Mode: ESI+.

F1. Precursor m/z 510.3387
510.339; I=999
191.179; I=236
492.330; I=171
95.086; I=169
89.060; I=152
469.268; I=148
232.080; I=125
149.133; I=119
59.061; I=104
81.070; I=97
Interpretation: Losses from the precursor: H2O to 492.330. Fragments with one fitting formula: 149.133 C11H17+, 95.086 C7H11+, 89.060 C4H9O2+, 81.070 C6H9+, 59.061 C2H7N2+. Formula: undetermined. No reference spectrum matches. Elutes at 5.7 min.

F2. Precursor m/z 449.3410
163.148; I=999 C12H19+
123.044; I=412 C7H7O2+
149.132; I=372 C11H17+
449.342; I=250 C31H45O2+ (precursor)
109.101; I=243 C8H13+
95.085; I=204 C7H11+
107.085; I=193 C8H11+
121.101; I=162 C9H13+
191.179; I=161 C14H23+
81.070; I=150 C6H9+
Interpretation: Best ion formula, uncertain: C31H45O2+. (p = 0.89). Elutes at 5.6 min.

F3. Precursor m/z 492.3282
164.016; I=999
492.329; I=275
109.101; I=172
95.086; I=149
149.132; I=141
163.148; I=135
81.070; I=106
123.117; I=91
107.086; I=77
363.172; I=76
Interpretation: Fragments with one fitting formula: 163.148 C12H19+, 149.132 C11H17+, 123.117 C9H15+, 109.101 C8H13+, 107.086 C8H11+, 95.086 C7H11+, 81.070 C6H9+. Ranked ion formulas (unconfirmed): C26H47NNaO6+ 0.10. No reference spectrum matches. Elutes at 5.2 min.

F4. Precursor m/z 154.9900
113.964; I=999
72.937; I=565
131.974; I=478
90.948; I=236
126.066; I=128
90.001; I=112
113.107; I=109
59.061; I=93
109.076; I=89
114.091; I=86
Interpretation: Likely inorganic or metal-containing ion. (p = 0.80). Elutes at 5.3 min.

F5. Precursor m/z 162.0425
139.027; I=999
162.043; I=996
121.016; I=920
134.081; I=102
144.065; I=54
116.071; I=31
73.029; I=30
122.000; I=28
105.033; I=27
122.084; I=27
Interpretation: Reads as calcium adduct ion (CaC2H10N4O2+). (p = 0.67). Elutes at 5.6 min.

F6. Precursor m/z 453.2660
95.085; I=999 C7H11+
123.117; I=900 C9H15+
89.060; I=867
109.101; I=629 C8H13+
81.070; I=608 C6H9+
133.086; I=513
239.149; I=466
453.267; I=449 C25H41O5S+ (precursor)
121.101; I=352 C9H13+
137.132; I=294 C10H17+
Interpretation: Best ion formula, uncertain: C25H41O5S+. (p = 0.58). Elutes at 5.4 min.
Possible structures for C25H40O5S [M+H]+ (probability): halisulfate-7, CC1CCC2C(=CCCC2(C)C)C1(C)CCC(CCCc1ccoc1)COS(=O)(=O)O, p=9% | CC(=CCCC(CCCc1ccoc1)COS(=O)(=O)O)CCC1(C)C(C)=CCCC1C, p=5% | CC1=CCC2C(C)(C)CCCC2(C)C1CC(OS(=O)(=O)O)C(C)CCCc1ccoc1, p=4% | C=C1CCCC2C1(C)CCC(C)C2(C)CCC(CCCc1ccoc1)COS(=O)(=O)O, p=3% | other, p=79%

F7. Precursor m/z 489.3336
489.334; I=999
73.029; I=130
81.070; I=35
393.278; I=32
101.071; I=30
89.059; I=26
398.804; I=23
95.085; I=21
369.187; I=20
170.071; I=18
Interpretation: Fragments with one fitting formula: 170.071 C10H8N3+, 101.071 C4H9N2O+, 95.085 C7H11+, 89.059 C4H9O2+, 81.070 C6H9+, 73.029 C3H5O2+. Formula: undetermined. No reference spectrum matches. Elutes at 5.4 min.

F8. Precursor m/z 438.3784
89.060; I=999
133.086; I=561
239.149; I=310 C10H23O6+
57.070; I=286 C4H9+
71.086; I=230 C5H11+
85.101; I=158 C6H13+
421.353; I=146 C23H49O6+
177.112; I=106
69.070; I=49 C5H9+
113.000; I=40
Interpretation: Likely formula C23H48O6 ([M+NH4]+, ion C23H52NO6+). (p = 0.90). Elutes at 5.2 min.
Possible structures for C23H48O6 [M+NH4]+ (probability): 2-[2-[2-[2-(2-tridecoxyethoxy)ethoxy]ethoxy]ethoxy]ethanol, CCCCCCCCCCCCCOCCOCCOCCOCCOCCO, p=30% | CCCCCCCCCCCC(C)OCCOCCOCCOCCOCCO (in silico), p=7% | other, p=63%

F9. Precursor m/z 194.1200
194.117; I=999 C11H16NO2+ (precursor)
135.044; I=512 C8H7O2+
58.066; I=186 C3H8N+
89.060; I=157
133.086; I=38
107.049; I=30 C7H7O+
87.044; I=29 C4H7O2+
135.116; I=25 C10H15+
135.091; I=21
152.118; I=20
Interpretation: Likely formula C11H15NO2 ([M+H]+, ion C11H16NO2+). (p = 0.89). Elutes at 5.7 min.

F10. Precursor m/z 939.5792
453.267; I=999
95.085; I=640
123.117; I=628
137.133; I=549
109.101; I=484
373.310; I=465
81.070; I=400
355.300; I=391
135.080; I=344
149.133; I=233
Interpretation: Fragments with one fitting formula: 149.133 C11H17+, 137.133 C10H17+, 123.117 C9H15+, 109.101 C8H13+, 95.085 C7H11+, 81.070 C6H9+. Formula: undetermined. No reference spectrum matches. Elutes at 5.3 min.

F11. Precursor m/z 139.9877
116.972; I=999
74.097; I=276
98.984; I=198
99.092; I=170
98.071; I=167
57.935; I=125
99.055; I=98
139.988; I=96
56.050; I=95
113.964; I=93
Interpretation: Likely inorganic or metal-containing ion. A better scan would help confirm this. (p = 0.78). Elutes at 5.4 min.

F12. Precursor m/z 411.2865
113.000; I=999 CH6O4P+
75.044; I=429 C3H7O2+
57.070; I=180 C4H9+
71.086; I=177 C5H11+
85.101; I=120 C6H13+
57.034; I=73 C3H5O+
169.026; I=31
299.294; I=27
97.101; I=22
Interpretation: Tentatively mlpa(O-16:0), CCCCCCCCCCCCCCCCOCC(O)COP(=O)(O)OC or a related isomer (C20H43O6P, [M+H]+). Likely class: Glycerophospholipids. (p = 0.64). Elutes at 5.2 min.
Possible structures for C20H43O6P [M+H]+ (probability): mlpa(O-16:0), CCCCCCCCCCCCCCCCOCC(O)COP(=O)(O)OC, p=64% | other, p=36%

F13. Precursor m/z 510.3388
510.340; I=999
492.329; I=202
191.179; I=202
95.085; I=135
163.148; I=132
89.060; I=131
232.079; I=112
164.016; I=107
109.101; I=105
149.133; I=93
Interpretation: Losses from the precursor: H2O to 492.329. Ranked ion formulas (unconfirmed): C26H49NNaO7+ 0.70. If right, neutral C26H49NO7, [M+Na]+. Under C26H49NNaO7+: fragment formulas: 492.329 C26H47NNaO6+, 232.079 C7H15NNaO6+, 191.179 C14H23+, 164.016 C2H7NNaO6+, 163.148 C12H19+, 149.133 C11H17+, 109.101 C8H13+, 95.085 C7H11+. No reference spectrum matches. Elutes at 5.5 min.

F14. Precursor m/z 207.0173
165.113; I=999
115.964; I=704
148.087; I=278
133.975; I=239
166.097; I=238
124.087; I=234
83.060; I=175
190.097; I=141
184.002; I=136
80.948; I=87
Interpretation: Fragments with one fitting formula: 83.060 C4H7N2+. Formula: undetermined. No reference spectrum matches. Elutes at 5.5 min.

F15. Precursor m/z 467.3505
191.179; I=999 C14H23+
163.148; I=581 C12H19+
149.132; I=389 C11H17+
95.085; I=337 C7H11+
123.044; I=336 C7H7O2+
89.060; I=329
109.101; I=271 C8H13+
133.086; I=179
135.117; I=176 C10H15+
239.149; I=166
Interpretation: Best ion formula, uncertain: C31H47O3+. (p = 0.50). Elutes at 5.7 min.
Possible structures for C31H46O3 [M+H]+ (probability): CC(=CCC1=CC(=O)C=CC1=O)CCCC(C)C(O)CC1C(C)=CCC2C(C)(C)CCCC12C, p=13% | CC1=CCC2C(C)(C)CCCC2(C)C1CC(O)C(C)CCCC1(C)C=Cc2cc(O)ccc2O1, p=5% | other, p=82%

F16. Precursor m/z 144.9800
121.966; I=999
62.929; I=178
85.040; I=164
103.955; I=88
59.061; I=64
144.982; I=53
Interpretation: Likely inorganic or metal-containing ion. A better scan would help confirm this. (p = 0.78). Elutes at 5.5 min.

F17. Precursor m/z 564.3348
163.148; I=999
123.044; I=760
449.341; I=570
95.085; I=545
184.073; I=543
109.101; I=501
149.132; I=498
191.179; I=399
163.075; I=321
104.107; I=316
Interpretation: Fragments with one fitting formula: 163.148 C12H19+, 149.132 C11H17+, 109.101 C8H13+, 104.107 C5H14NO+, 95.085 C7H11+. Ranked ion formulas (unconfirmed): C31H50NO6S+ 0.27. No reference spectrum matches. Elutes at 5.3 min.

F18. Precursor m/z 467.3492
191.179; I=999 C14H23+
163.148; I=658 C12H19+
149.132; I=434 C11H17+
123.044; I=418 C7H7O2+
95.085; I=364 C7H11+
109.101; I=319 C8H13+
101.071; I=307
123.117; I=254 C9H15+
121.101; I=222 C9H13+
163.075; I=207 C10H11O2+
Interpretation: Best ion formula, uncertain: C31H47O3+. (p = 0.50). Elutes at 5.3 min.
Possible structures for C31H46O3 [M+H]+ (probability): CC(=CCC1=CC(=O)C=CC1=O)CCCC(C)C(O)CC1C(C)=CCC2C(C)(C)CCCC12C, p=13% | CC1=CCC2C(C)(C)CCCC2(C)C1CC(O)C(C)CCCC1(C)C=Cc2cc(O)ccc2O1, p=5% | other, p=82%

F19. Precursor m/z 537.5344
282.278; I=999 C18H36NO+
281.295; I=304 C18H37N2+
299.305; I=213 C18H39N2O+
283.282; I=97
537.538; I=49 C34H69N2O2+ (precursor)
104.107; I=44 C5H14NO+
191.180; I=29
497.279; I=27
184.074; I=25
Interpretation: Tentatively N-[2-(hexadecanoylamino)ethyl]hexadecanamide, CCCCCCCCCCCCCCCC(=O)NCCNC(=O)CCCCCCCCCCCCCCC or a related isomer (C34H68N2O2, [M+H]+). Likely class: Fatty Acyls. (p = 0.68). Elutes at 5.5 min.
Possible structures for C34H68N2O2 [M+H]+ (probability): N-[2-(hexadecanoylamino)ethyl]hexadecanamide, CCCCCCCCCCCCCCCC(=O)NCCNC(=O)CCCCCCCCCCCCCCC, p=68% | other, p=32%

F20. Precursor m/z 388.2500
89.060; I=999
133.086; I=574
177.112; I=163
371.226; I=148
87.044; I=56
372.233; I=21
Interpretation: Ranked ion formulas (unconfirmed): C20H38NO4S+ 0.68. Under C20H38NO4S+: fragment formulas: 371.226 C20H35O4S+, 87.044 C4H7O2+. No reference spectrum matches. Elutes at 5.7 min.

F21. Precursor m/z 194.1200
194.117; I=999 C11H16NO2+ (precursor)
135.044; I=545 C8H7O2+
58.066; I=176 C3H8N+
89.060; I=176
133.086; I=45
87.044; I=25 C4H7O2+
107.049; I=24 C7H7O+
135.116; I=17
107.070; I=17
152.082; I=17
Interpretation: Likely formula C11H15NO2 ([M+H]+, ion C11H16NO2+). (p = 0.83). Elutes at 5.3 min.
Possible structures for C11H15NO2 [M+H]+ (probability): Butyl 4-aminobenzoate, CCCCOC(=O)c1ccc(N)cc1, p=20% | pentyl pyridine-4-carboxylate, CCCCCOC(=O)c1ccncc1, p=4% | other, p=76%

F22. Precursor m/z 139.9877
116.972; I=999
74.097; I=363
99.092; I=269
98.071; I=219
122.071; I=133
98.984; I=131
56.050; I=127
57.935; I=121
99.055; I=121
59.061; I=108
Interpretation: Reads as nickel adduct ion (NiC4H6N2+). (p = 0.60). Elutes at 5.6 min.

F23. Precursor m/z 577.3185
153.054; I=999 C8H9O3+
163.148; I=522 C12H19+
191.179; I=409 C14H23+
149.132; I=325 C11H17+
95.086; I=288 C7H11+
109.101; I=213 C8H13+
184.073; I=210
479.352; I=206
121.101; I=163 C9H13+
107.085; I=149 C8H11+
Interpretation: Best ion formula, uncertain: C24H45N6O10+. The call may need more than this one scan. (p = 0.52). Elutes at 5.3 min.

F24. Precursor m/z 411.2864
113.000; I=999 CH6O4P+
75.044; I=423 C3H7O2+
57.070; I=195 C4H9+
71.086; I=168 C5H11+
85.101; I=119 C6H13+
57.034; I=74 C3H5O+
169.026; I=31
69.070; I=29
299.294; I=27
97.101; I=23
Interpretation: Tentatively mlpa(O-16:0), CCCCCCCCCCCCCCCCOCC(O)COP(=O)(O)OC or a related isomer (C20H43O6P, [M+H]+). (p = 0.64). Elutes at 5.7 min.
Possible structures for C20H43O6P [M+H]+ (probability): mlpa(O-16:0), CCCCCCCCCCCCCCCCOCC(O)COP(=O)(O)OC, p=64% | other, p=36%

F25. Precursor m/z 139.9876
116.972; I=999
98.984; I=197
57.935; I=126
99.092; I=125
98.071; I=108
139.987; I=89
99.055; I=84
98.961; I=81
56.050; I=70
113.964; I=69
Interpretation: Reads as nickel adduct ion (NiC4H6N2+). (p = 0.60). Elutes at 5.2 min.

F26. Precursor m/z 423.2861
113.000; I=999 CH6O4P+
69.070; I=226 C5H9+
97.101; I=200 C7H13+
83.086; I=188 C6H11+
95.085; I=124 C7H11+
81.070; I=115 C6H9+
111.116; I=113 C8H15+
109.101; I=106 C8H13+
57.070; I=92 C4H9+
71.086; I=87 C5H11+
Interpretation: Likely formula C21H43O6P ([M+H]+, ion C21H44O6P+). (p = 0.77). Elutes at 5.2 min.

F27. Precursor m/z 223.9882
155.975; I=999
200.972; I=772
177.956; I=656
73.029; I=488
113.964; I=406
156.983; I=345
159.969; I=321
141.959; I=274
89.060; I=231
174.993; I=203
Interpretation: Likely inorganic or metal-containing ion. (p = 0.80). Elutes at 5.5 min.

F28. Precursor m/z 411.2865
113.000; I=999 CH6O4P+
75.044; I=431 C3H7O2+
57.070; I=190 C4H9+
71.086; I=185 C5H11+
85.101; I=118 C6H13+
57.034; I=71 C3H5O+
299.294; I=29
169.026; I=27
97.101; I=22
Interpretation: Tentatively mlpa(O-16:0), CCCCCCCCCCCCCCCCOCC(O)COP(=O)(O)OC or a related isomer (C20H43O6P, [M+H]+). Likely class: Glycerophospholipids. (p = 0.64). Elutes at 5.5 min.
Possible structures for C20H43O6P [M+H]+ (probability): mlpa(O-16:0), CCCCCCCCCCCCCCCCOCC(O)COP(=O)(O)OC, p=64% | other, p=36%

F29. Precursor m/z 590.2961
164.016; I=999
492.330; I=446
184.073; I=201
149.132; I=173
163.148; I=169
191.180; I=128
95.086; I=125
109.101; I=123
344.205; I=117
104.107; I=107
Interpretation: Fragments with one fitting formula: 163.148 C12H19+, 149.132 C11H17+, 109.101 C8H13+, 104.107 C5H14NO+, 95.086 C7H11+. Formula: undetermined. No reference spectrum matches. Elutes at 5.1 min.

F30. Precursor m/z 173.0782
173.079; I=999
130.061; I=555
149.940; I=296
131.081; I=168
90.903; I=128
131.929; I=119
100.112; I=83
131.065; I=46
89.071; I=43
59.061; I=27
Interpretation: Best ion formula, uncertain: C6H14NaO4+. Another ion of the same compound would help confirm this. Elutes at 5.7 min.

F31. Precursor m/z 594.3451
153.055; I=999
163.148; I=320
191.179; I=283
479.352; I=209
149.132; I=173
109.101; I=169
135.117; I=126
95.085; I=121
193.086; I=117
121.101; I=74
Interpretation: Fragments with one fitting formula: 163.148 C12H19+, 149.132 C11H17+, 135.117 C10H15+, 121.101 C9H13+, 109.101 C8H13+, 95.085 C7H11+. Formula: undetermined. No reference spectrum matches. Elutes at 5.2 min.

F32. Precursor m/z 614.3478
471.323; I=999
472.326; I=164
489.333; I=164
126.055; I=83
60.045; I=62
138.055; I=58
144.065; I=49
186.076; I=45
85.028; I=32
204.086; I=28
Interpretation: Fragments with one fitting formula: 126.055 C6H8NO2+, 60.045 C2H6NO+. Formula: undetermined. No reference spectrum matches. Elutes at 5.4 min.

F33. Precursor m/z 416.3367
416.337; I=999 C23H46NO5+ (precursor)
116.071; I=361 C5H10NO2+
89.060; I=325
146.081; I=244 C6H12NO3+
170.081; I=235 C8H12NO3+
398.327; I=233 C23H44NO4+
73.029; I=202 C3H5O2+
133.086; I=193
86.060; I=178 C4H8NO+
188.091; I=120 C8H14NO4+
Interpretation: Best ion formula, uncertain: C23H46NO5+. A better scan would help confirm this. (p = 0.84). Elutes at 5.4 min.

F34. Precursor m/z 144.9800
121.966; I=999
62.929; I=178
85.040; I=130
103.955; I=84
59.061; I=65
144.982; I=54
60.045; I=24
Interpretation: Likely inorganic or metal-containing ion. A better scan would help confirm this. (p = 0.78). Elutes at 5.2 min.

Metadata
Source given for the study: environmental samples
Instrument: Q Exactive
Preparation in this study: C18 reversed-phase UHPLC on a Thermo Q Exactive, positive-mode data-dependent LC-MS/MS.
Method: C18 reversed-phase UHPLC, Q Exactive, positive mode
Title: EMP 500 Metabolomics
